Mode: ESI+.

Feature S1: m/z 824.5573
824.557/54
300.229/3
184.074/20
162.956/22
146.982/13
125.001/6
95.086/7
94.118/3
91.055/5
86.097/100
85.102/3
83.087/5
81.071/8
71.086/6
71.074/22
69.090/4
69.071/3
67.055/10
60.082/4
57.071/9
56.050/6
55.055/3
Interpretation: A weak lead: PC 36:2, C44H84NO8P, [M+K]+. Another ion of the same compound would help confirm this. Elutes at 15.5 min.
Peak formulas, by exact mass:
56.050 C3H6N+
57.071 C4H9+
67.055 C5H7+
71.086 C5H11+
81.071 C6H9+
83.087 C6H11+
86.097 C5H12N+
91.055 C7H7+
95.086 C7H11+
162.956 C2H5KO4P+
824.557 precursor

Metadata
Organism: Mus musculus domesticus
Mass spectrometer: Q Exactive
This injection: material: serum
Dataset: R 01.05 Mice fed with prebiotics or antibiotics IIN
Keywords: Mice serum, antibiotics, prebiotics
